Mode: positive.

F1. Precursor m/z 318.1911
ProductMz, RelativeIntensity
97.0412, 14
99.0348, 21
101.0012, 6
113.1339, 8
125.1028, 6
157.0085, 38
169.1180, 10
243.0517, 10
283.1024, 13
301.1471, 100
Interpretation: Composition C15H28NO6+; not identified further. A better scan would help confirm this. Much of the strong signal is not assigned to this ion. RT = 16.3 min

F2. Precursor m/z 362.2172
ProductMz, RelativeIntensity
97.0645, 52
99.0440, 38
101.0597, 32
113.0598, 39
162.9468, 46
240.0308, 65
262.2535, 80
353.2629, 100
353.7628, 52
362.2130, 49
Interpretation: Composition C17H32NO7+; not identified further. A better scan would help confirm this. RT = 16.3 min

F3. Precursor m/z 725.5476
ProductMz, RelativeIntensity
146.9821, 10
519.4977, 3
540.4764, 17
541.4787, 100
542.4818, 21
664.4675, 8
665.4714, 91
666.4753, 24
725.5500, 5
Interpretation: Ion formula probably C39H77N2NaO6P+. What was isolated is the M+2 isotope of that ion. RT = 16.4 min

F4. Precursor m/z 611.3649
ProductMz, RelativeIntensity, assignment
443.1779, 13, C28H28O3P+
499.2405, 100, C32H36O3P+
555.3036, 24, C36H44O3P+
Interpretation: Ion formula probably C40H52O3P+. Class: Benzene and substituted derivatives. Confidence 0.66. RT = 16.5 min.
Structure candidates for C40H51O3P [M+H]+, most likely first: CC(C)(C)c1ccc(OP(Oc2ccc(-c3ccccc3)cc2)Oc2ccc(C(C)(C)C)cc2C(C)(C)C)c(C(C)(C)C)c1 (in silico): 10%; none of these: 90%

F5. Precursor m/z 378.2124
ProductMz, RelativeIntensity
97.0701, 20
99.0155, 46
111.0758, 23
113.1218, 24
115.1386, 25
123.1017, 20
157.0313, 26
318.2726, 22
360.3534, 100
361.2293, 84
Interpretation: Not annotated. RT = 16.6 min

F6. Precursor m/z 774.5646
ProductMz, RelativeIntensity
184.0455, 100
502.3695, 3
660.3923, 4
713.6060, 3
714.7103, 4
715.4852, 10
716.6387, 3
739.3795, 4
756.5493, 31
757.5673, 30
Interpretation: Ion formula probably C42H81NO9P+. A better scan would help confirm this. RT = 16.8 min

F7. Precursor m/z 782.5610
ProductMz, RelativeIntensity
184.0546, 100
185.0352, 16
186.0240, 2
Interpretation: Ion formula probably C44H79NO8P+. What was isolated is the M+2 isotope of that ion. RT = 16.8 min

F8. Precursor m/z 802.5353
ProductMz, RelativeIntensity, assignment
146.9821, 24, C2H5NaO4P+
184.0738, 6, 
311.2586, 4, 
489.2385, 3, 
597.4887, 13, C39H65O4+
619.4707, 100, 
743.4629, 31, C41H69NaO8P+
802.5367, 12, C44H78NNaO8P+ precursor
Interpretation: Likely the lipid PC 36:5 (C44H78NO8P, [M+Na]+). Confidence 0.85. RT = 16.9 min

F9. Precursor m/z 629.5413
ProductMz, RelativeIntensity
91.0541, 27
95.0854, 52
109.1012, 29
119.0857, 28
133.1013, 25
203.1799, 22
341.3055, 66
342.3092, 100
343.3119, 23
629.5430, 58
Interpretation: Ion formula probably C41H71O4+. What was isolated is the M+2 isotope of that ion. Confidence 0.69. RT = 17.0 min

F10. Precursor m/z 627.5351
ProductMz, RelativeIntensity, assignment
91.0541, 18, C7H7+
93.0697, 12, C7H9+
95.0854, 29, C7H11+
105.0698, 17, C8H9+
109.1012, 18, C8H13+
119.0856, 25, C9H11+
133.1014, 17, C10H13+
203.1797, 20, C15H23+
341.3056, 100, C21H41O3+
627.5356, 39, C41H71O4+ precursor
Interpretation: Ion formula probably C41H71O4+. RT = 17.1 min

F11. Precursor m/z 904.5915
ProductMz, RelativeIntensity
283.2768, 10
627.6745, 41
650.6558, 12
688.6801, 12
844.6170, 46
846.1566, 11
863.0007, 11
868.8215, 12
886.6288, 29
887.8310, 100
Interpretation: Ion formula probably C47H87NO13P+. RT = 17.1 min

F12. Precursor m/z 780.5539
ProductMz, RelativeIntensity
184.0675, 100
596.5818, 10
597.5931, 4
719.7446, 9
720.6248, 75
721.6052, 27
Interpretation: Ion formula probably C44H79NO8P+. A better scan would help confirm this. Much of the strong signal is not assigned to this ion. RT = 17.1 min

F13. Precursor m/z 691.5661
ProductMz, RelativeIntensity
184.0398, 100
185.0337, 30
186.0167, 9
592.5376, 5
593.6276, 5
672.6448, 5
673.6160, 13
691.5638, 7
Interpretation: Reads as inorganic or metal-containing ion. A better scan would help confirm this. Confidence 0.71. RT = 17.2 min

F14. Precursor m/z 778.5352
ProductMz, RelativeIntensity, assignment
146.9822, 57, C2H5NaO4P+
184.0738, 2, 
465.2392, 4, 
573.4889, 32, C37H65O4+
595.4714, 100, 
719.4639, 46, C39H69NaO8P+
778.5375, 24, C42H78NNaO8P+ precursor
Interpretation: Ion formula probably C42H78NNaO8P+. Confidence 0.51. RT = 17.2 min

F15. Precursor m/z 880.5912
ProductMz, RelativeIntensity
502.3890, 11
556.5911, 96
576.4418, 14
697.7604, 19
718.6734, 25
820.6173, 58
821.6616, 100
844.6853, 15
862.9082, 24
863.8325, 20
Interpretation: Ion formula probably C45H87NO13P+. RT = 17.2 min

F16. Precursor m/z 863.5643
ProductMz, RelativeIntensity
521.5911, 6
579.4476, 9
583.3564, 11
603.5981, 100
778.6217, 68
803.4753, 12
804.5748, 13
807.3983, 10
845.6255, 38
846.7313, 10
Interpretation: Ion formula probably C45H84O13P+. A better scan would help confirm this. RT = 17.3 min

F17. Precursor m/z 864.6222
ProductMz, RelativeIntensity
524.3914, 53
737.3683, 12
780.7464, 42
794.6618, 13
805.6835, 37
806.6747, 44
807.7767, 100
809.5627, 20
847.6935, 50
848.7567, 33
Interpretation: Ion formula probably C46H90NO11S+. A better scan would help confirm this. Much of the strong signal is not assigned to this ion. RT = 17.4 min

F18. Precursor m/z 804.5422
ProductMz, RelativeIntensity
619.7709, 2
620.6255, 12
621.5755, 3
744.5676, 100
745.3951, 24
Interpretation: Ion formula probably C44H78NNaO8P+. What was isolated is the M+2 isotope of that ion. RT = 17.4 min

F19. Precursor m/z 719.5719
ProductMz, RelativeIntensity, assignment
184.0471, 100, C7H8N2O4+•
595.5396, 22, C36H71N2O4+
701.6326, 19, 
719.5715, 4, C39H80N2O7P+ precursor
Interpretation: A weak lead: SM 34:1;O3, C39H79N2O7P, [M+H]+. A better scan would help confirm this. Confidence 0.63. RT = 17.5 min

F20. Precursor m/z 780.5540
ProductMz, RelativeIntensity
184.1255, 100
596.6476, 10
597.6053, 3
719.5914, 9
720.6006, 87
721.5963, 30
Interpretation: Likely formula C44H78NO8P ([M+H]+, ion C44H79NO8P+). Much of the strong signal is not assigned to this ion. RT = 17.6 min

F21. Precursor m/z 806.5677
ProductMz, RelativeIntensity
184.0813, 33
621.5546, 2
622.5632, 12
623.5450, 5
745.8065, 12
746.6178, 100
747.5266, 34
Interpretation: Ion formula probably C46H81NO8P+. A better scan would help confirm this. Much of the strong signal is not assigned to this ion. RT = 17.6 min

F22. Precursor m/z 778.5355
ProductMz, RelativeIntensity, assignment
146.9821, 54, C2H5NaO4P+
184.0737, 4, 
463.2231, 3, 
573.4886, 32, C37H65O4+
595.4711, 100, 
719.4633, 47, C39H69NaO8P+
778.5370, 23, C42H78NNaO8P+ precursor
Interpretation: Ion formula probably C42H78NNaO8P+. Class: Glycerophospholipids. Confidence 0.51. RT = 17.7 min

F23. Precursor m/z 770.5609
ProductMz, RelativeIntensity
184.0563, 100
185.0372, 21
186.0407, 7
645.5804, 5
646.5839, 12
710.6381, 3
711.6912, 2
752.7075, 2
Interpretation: Ion formula probably C43H79NO8P+. What was isolated is the M+2 isotope of that ion. RT = 17.8 min

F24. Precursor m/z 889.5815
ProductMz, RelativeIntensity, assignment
146.9819, 34, 
184.0735, 29, C9H12O4+•
345.2835, 9, 
351.1785, 4, 
599.5063, 16, C39H67O4+
621.4863, 100, C34H70O7P+
627.0498, 5, 
629.5487, 13, C41H73O4+
745.4792, 94, 
804.5528, 92, C43H81O11P+•
Interpretation: Likely the lipid PI 38:3 (C47H85O13P, [M+H]+). A better scan would help confirm this. Confidence 0.74. RT = 17.9 min

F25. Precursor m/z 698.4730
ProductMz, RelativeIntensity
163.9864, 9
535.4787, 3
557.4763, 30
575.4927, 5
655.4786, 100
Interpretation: Composition C36H70NNaO8P+; not identified further. A better scan would help confirm this. Much of the strong signal is not assigned to this ion. RT = 18.1 min

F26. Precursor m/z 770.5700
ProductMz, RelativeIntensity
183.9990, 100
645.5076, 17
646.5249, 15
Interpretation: Ion formula probably C43H81NO8P+. RT = 18.2 min

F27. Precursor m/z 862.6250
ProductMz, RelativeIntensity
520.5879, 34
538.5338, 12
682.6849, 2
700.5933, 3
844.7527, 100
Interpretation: Composition C46H88NO13+; not identified further. A better scan would help confirm this. Much of the strong signal is not assigned to this ion. RT = 18.3 min

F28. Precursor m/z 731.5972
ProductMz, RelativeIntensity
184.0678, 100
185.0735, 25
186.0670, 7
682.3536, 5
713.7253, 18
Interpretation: Ion formula probably C41H82N2O6P+. What was isolated is the M+2 isotope of that ion. RT = 18.6 min

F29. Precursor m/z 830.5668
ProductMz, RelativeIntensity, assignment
146.9821, 55, C2H5NaO4P+
339.2898, 4, 
489.2378, 2, 
515.2541, 3, 
625.5201, 23, C41H69O4+
647.5018, 100, 
771.4949, 13, C43H73NaO8P+
830.5696, 3, C46H82NNaO8P+ precursor
Interpretation: Likely formula C46H82NO8P ([M+Na]+, ion C46H82NNaO8P+). Confidence 0.78. RT = 18.9 min

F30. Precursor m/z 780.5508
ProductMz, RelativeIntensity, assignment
146.9821, 96, C2H5NaO4P+
184.0737, 17, 
239.2376, 2, 
263.2378, 2, 
441.2390, 2, 
465.2386, 7, C23H39NaO6P+
575.5045, 51, C37H67O4+
597.4862, 100, 
721.4792, 21, C39H71NaO8P+
780.5530, 7, C42H80NNaO8P+ precursor
Interpretation: Likely formula C42H80NO8P ([M+Na]+, ion C42H80NNaO8P+). Class: Glycerophospholipids. Confidence 0.83. RT = 19.3 min

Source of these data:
MS platform: LTQ Velos ETD
Sample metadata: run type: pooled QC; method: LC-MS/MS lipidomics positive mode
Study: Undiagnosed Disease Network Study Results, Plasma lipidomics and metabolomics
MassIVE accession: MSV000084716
